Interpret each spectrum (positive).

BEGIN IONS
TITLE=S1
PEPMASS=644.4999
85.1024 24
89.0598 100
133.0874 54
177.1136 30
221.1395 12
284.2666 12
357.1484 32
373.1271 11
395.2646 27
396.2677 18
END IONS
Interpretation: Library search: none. Formula: undetermined. Fragments with one fitting formula: 89.0598 C4H9O2+, 85.1024 C6H13+. Observed at 43.6 min.

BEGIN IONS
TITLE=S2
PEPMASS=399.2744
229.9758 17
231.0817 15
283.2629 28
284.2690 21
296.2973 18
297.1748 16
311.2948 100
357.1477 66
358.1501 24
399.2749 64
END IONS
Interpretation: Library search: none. Formula: undetermined. Observed at 43.6 min.

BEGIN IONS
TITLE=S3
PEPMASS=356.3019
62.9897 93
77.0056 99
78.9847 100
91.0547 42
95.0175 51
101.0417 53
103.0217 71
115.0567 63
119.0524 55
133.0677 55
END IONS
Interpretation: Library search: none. Formula: undetermined. Fragments with one fitting formula: 91.0547 C7H7+. Observed at 43.6 min.

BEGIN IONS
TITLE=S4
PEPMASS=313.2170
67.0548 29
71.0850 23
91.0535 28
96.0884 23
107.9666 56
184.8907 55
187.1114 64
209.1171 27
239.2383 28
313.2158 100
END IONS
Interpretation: Best ion formula, uncertain: C21H29O2+. Observed at 43.7 min.

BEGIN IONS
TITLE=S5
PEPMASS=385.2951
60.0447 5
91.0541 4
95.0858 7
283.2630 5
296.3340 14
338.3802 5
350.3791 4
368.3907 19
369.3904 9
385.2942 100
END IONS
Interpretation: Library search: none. Formula: undetermined. Fragments with one fitting formula: 95.0858 C7H11+, 91.0541 C7H7+, 60.0447 C2H6NO+. Observed at 43.7 min.

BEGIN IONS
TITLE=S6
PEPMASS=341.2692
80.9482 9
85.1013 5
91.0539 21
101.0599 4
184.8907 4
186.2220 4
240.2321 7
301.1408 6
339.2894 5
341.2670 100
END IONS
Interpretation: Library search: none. Formula: undetermined. Fragments with one fitting formula: 91.0539 C7H7+, 85.1013 C6H13+. Observed at 43.7 min.

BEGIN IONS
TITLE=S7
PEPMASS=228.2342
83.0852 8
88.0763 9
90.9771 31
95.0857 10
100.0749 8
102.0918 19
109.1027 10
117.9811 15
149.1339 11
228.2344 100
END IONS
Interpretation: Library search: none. Formula: undetermined. Fragments with one fitting formula: 88.0763 C4H10NO+. Observed at 43.8 min.

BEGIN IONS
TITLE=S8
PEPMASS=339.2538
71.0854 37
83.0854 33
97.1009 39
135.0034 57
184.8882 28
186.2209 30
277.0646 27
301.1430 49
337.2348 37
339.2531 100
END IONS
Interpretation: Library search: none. Formula: undetermined. Fragments with one fitting formula: 97.1009 C7H13+, 83.0854 C6H11+, 71.0854 C5H11+. Observed at 43.8 min.

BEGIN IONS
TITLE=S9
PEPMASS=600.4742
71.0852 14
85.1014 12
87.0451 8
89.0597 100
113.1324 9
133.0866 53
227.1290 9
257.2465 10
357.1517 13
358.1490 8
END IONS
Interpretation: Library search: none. Formula: undetermined. Fragments with one fitting formula: 133.0866 C6H13O3+, 113.1324 C8H17+, 89.0597 C4H9O2+, 87.0451 C4H7O2+, 85.1014 C6H13+, 71.0852 C5H11+. Observed at 43.8 min.

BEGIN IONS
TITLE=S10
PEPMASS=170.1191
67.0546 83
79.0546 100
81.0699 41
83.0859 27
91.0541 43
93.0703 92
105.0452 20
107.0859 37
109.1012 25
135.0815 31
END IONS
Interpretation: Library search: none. Formula: undetermined. Losses from the precursor: H2O + NH3 to 135.0815. Fragments with one fitting formula: 109.1012 C8H13+, 107.0859 C8H11+, 93.0703 C7H9+, 83.0859 C6H11+, 81.0699 C6H9+, 79.0546 C6H7+, 67.0546 C5H7+. Observed at 43.9 min.

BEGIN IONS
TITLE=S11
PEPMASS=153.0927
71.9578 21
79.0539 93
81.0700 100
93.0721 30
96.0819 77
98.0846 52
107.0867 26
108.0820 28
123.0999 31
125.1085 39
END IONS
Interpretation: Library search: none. Formula: undetermined. Losses from the precursor: CH2O2 to 107.0867, C2H4O2 to 93.0721. Fragments with one fitting formula: 108.0820 C7H10N+, 107.0867 C8H11+, 96.0819 C6H10N+, 81.0700 C6H9+, 79.0539 C6H7+. Observed at 43.9 min.

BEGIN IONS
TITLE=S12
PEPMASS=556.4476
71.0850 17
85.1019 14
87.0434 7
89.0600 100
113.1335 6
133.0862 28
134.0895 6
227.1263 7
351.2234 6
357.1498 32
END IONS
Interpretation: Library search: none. Formula: undetermined. Fragments with one fitting formula: 113.1335 C8H17+, 89.0600 C4H9O2+, 87.0434 C4H7O2+, 85.1019 C6H13+, 71.0850 C5H11+. Observed at 44.0 min.

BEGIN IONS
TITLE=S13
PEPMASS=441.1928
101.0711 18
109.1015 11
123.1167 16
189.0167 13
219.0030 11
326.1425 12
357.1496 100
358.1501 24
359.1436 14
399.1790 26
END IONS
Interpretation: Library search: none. Formula: undetermined. Fragments with one fitting formula: 123.1167 C9H15+, 109.1015 C8H13+, 101.0711 C4H9N2O+. Observed at 44.1 min.

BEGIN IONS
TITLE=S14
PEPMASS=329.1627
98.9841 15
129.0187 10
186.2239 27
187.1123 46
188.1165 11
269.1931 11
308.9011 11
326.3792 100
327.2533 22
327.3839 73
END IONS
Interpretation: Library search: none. Formula: undetermined. Observed at 44.1 min.

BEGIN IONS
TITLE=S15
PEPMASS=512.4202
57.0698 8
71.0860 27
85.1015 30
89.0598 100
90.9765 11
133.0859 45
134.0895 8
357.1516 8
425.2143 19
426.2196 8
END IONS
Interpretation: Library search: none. Formula: undetermined. Fragments with one fitting formula: 89.0598 C4H9O2+, 85.1015 C6H13+, 71.0860 C5H11+, 57.0698 C4H9+. Observed at 44.2 min.

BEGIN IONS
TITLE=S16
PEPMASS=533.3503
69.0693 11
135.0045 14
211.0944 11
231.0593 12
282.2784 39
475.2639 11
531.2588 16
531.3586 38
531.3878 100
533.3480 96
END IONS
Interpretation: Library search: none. Formula: undetermined. Fragments with one fitting formula: 69.0693 C5H9+. Observed at 44.3 min.

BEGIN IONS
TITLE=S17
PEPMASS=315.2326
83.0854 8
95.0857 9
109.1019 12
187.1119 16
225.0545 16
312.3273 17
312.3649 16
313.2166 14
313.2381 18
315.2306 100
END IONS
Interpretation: Best ion formula, uncertain: C21H31O2+. This scan alone may not settle the call. Observed at 44.3 min.

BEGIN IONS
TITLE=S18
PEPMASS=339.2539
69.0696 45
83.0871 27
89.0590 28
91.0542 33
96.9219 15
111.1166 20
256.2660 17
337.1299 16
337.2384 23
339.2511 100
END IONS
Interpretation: Best ion formula, uncertain: C20H35O4+. Observed at 44.4 min.

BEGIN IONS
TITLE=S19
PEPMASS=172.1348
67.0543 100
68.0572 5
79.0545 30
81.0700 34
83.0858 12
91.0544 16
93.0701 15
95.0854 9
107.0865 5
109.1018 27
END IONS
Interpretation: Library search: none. Formula: undetermined. Fragments with one fitting formula: 109.1018 C8H13+, 95.0854 C7H11+, 83.0858 C6H11+, 81.0700 C6H9+, 67.0543 C5H7+. Observed at 44.6 min.

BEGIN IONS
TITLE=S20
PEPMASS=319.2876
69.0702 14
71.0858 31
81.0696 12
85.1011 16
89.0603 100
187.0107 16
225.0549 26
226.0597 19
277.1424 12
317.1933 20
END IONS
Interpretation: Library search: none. Formula: undetermined. Fragments with one fitting formula: 89.0603 C4H9O2+, 85.1011 C6H13+, 81.0696 C6H9+, 71.0858 C5H11+, 69.0702 C5H9+. Observed at 44.8 min.

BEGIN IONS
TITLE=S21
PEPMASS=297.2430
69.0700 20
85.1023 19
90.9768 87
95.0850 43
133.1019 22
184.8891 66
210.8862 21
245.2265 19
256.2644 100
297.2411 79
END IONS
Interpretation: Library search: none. Formula: undetermined. Fragments with one fitting formula: 95.0850 C7H11+, 85.1023 C6H13+, 69.0700 C5H9+. Observed at 44.8 min.

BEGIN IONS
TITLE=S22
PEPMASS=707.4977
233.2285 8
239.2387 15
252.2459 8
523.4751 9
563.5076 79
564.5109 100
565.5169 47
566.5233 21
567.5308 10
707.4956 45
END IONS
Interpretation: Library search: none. Formula: undetermined. Observed at 44.9 min.

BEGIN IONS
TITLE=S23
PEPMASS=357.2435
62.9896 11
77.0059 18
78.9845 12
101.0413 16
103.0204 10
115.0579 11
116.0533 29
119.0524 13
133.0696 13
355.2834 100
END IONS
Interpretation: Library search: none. Formula: undetermined. Observed at 44.9 min.

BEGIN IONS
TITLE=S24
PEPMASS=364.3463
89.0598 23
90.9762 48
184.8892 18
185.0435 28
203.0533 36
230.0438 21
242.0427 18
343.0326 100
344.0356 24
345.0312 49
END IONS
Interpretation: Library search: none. Formula: undetermined. Fragments with one fitting formula: 89.0598 C4H9O2+. Observed at 44.9 min.

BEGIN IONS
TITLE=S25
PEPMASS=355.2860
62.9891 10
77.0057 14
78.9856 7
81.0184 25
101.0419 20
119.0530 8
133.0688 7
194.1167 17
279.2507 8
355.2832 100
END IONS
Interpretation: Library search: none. Formula: undetermined. Observed at 44.9 min.

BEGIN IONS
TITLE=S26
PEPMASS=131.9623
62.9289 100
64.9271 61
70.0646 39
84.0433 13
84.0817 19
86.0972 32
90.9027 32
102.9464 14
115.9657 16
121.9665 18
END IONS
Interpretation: Reads as inorganic or metal-containing ion. This scan alone may not settle the call. Observed at 45.0 min.

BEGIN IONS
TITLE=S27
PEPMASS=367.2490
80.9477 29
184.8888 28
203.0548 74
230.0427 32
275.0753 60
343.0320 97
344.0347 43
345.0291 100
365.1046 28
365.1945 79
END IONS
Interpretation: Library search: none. Formula: undetermined. Observed at 45.0 min.

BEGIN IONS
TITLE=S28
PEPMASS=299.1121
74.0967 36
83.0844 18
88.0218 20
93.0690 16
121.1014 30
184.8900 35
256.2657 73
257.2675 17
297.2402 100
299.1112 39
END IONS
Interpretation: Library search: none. Formula: undetermined. Fragments with one fitting formula: 121.1014 C9H13+, 74.0967 C4H12N+. Observed at 45.1 min.

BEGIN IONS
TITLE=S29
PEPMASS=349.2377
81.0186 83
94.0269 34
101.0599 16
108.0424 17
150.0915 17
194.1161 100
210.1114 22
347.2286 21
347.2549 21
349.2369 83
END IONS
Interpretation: Best ion formula, uncertain: C21H33O4+. Observed at 45.2 min.

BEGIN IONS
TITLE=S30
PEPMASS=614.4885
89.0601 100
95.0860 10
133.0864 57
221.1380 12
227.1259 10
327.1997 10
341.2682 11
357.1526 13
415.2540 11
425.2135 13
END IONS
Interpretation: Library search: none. Formula: undetermined. Fragments with one fitting formula: 95.0860 C7H11+, 89.0601 C4H9O2+. Observed at 45.2 min.

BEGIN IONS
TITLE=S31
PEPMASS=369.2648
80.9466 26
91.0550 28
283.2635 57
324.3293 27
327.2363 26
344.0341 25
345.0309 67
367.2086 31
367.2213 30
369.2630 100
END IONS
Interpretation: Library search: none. Formula: undetermined. Losses from the precursor: C3H2O3 to 283.2635. Fragments with one fitting formula: 91.0550 C7H7+. Observed at 45.3 min.

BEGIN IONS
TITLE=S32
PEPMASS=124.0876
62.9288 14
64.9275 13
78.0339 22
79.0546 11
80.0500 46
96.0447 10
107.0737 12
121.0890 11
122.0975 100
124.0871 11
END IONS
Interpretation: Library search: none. Formula: undetermined. Fragments with one fitting formula: 80.0500 C5H6N+, 79.0546 C6H7+, 78.0339 C5H4N+. Observed at 45.3 min.

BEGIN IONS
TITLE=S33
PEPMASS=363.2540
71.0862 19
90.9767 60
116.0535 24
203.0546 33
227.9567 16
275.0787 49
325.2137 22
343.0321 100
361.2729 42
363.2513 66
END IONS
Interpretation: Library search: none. Formula: undetermined. Fragments with one fitting formula: 71.0862 C5H11+. Observed at 45.3 min.

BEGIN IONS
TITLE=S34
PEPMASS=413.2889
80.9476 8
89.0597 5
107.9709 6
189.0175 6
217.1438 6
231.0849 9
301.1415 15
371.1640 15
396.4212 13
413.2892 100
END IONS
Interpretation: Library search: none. Formula: undetermined. Fragments with one fitting formula: 89.0597 C4H9O2+. Observed at 45.4 min.

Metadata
Instrument: maXis
Run type: blank
Project: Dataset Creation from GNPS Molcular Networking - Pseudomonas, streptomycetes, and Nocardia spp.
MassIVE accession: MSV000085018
